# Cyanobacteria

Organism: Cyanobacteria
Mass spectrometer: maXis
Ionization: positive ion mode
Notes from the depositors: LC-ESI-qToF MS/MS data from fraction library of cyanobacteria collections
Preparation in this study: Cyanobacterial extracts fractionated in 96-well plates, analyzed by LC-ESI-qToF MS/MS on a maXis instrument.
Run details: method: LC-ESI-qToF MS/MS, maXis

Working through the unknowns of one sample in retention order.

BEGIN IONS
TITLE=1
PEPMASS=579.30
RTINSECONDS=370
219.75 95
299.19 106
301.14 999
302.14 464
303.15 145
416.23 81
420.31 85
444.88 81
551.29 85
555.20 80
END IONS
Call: Best ion formula, uncertain: C32H44NaO8+. This scan alone may not settle the call. Estimated probability 0.74.

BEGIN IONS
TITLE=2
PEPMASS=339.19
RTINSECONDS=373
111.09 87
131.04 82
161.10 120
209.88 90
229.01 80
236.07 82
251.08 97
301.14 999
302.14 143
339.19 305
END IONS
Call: Best ion formula, uncertain: C20H28NaO3+. Another ion of the same compound would help confirm this.

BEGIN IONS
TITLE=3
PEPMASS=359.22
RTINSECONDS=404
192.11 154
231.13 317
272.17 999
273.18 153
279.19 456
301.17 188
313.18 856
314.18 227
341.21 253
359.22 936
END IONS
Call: Best ion formula, uncertain: C20H32NaO4+. This scan alone may not settle the call. Estimated probability 0.89.

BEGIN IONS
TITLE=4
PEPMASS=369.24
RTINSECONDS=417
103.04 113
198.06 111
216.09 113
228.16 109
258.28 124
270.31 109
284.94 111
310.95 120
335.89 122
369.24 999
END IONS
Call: Best ion formula, uncertain: C22H34NaO3+. Another ion of the same compound would help confirm this.

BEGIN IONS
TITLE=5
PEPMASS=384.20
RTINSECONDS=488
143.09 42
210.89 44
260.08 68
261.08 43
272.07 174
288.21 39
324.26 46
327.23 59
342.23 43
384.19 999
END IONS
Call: Best ion formula, uncertain: C24H27NNaO2+. This scan alone may not settle the call.

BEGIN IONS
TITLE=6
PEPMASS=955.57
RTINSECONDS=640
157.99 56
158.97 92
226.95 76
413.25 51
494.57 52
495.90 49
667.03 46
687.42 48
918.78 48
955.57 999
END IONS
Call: Best ion formula, uncertain: C56H84KO10+. Another ion of the same compound would help confirm this.

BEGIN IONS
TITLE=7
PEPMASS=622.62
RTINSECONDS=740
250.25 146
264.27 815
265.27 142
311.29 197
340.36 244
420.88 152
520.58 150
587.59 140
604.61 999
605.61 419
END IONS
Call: Likely the lipid Cer 40:1;O2 (C40H79NO3, [M+H]+). Estimated probability 0.75.
